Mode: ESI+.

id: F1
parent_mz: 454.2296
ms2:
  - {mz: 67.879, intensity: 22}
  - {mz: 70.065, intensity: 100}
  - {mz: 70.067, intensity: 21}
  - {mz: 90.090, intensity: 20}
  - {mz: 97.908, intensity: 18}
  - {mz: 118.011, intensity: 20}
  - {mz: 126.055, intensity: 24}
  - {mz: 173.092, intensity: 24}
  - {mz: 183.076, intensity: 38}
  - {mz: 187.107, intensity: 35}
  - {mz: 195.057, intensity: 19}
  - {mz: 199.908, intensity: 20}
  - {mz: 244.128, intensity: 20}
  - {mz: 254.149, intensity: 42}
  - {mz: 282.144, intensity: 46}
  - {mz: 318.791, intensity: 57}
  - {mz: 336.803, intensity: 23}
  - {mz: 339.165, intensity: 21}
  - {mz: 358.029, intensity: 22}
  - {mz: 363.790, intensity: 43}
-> No confident formula. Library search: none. It comes off at 7.0 min. Energy setting: 35.

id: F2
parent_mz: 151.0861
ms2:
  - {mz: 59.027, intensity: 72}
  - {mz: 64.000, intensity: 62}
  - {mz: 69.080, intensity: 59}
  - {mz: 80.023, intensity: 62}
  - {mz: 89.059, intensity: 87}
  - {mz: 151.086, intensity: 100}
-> Best ion formula, uncertain: C8H11N2O+. Some main peaks are unassigned, so the spectrum may be mixed. The spectrum may be mixed. It comes off at 7.0 min. Energy setting: 35.

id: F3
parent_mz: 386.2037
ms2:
  - {mz: 82.875, intensity: 20}
  - {mz: 86.978, intensity: 26}
  - {mz: 87.044, intensity: 22, assignment: "C4H7O2+"}
  - {mz: 131.081, intensity: 100, assignment: "C5H11N2O2+"}
  - {mz: 358.391, intensity: 22}
-> Best ion formula, uncertain: C16H28N5O6+. This ion alone may not settle the call. It comes off at 7.0 min. Energy setting: 35.

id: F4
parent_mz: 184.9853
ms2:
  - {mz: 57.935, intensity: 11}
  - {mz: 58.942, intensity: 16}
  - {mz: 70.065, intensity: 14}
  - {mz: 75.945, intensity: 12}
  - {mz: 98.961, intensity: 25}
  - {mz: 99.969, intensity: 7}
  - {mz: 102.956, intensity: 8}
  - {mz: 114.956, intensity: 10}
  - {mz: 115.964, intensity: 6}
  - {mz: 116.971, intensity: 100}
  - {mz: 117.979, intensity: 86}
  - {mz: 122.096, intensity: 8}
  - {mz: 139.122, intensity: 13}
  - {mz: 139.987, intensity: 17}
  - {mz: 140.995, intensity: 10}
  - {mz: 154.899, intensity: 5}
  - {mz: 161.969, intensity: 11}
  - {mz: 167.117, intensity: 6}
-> Likely inorganic or metal-containing ion. It comes off at 7.0 min. Energy setting: 35.

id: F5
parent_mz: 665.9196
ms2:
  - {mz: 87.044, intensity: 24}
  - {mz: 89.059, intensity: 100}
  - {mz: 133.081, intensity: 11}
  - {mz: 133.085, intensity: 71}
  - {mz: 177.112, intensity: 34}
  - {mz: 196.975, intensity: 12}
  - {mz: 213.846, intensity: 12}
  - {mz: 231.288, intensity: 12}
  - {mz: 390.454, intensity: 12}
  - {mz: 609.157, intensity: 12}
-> No confident formula. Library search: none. The spectrum may be mixed. It comes off at 7.0 min. Energy setting: 35.

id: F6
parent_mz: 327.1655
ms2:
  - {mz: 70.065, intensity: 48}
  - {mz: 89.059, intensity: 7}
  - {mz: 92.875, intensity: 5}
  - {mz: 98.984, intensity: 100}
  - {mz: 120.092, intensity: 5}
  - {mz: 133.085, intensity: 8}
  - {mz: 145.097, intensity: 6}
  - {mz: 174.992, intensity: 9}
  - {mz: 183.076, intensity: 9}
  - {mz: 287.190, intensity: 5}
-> No confident formula. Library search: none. The spectrum may be mixed. It comes off at 7.0 min. Energy setting: 35.

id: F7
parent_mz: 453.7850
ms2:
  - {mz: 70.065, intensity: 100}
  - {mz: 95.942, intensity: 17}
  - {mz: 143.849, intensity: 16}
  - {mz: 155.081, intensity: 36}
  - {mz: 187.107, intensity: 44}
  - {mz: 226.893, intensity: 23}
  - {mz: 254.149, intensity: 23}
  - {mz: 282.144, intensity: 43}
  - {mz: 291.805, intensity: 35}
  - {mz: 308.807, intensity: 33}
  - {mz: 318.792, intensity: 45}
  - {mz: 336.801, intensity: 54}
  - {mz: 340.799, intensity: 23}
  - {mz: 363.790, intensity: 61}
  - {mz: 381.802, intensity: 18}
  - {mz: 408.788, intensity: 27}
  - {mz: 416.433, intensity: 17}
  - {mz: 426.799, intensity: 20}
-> Likely inorganic or metal-containing ion. The spectrum may be mixed. It comes off at 7.0 min. Energy setting: 35.

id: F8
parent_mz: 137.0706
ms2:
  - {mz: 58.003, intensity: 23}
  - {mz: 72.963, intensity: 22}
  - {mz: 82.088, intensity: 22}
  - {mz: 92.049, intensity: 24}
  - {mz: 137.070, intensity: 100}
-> Composition C7H9N2O+; not identified further. It comes off at 7.0 min. Energy setting: 35.

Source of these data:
Organism or sample type: Homo sapiens
Mass spectrometer: Obitrap ID-X Tribrid
This injection: material: tibial bone; decomposition stage: Skeletonised; method: HILIC, positive ESI, metabolomics; time: 790 days post-mortem; clinical group: deceased body donor
Dataset: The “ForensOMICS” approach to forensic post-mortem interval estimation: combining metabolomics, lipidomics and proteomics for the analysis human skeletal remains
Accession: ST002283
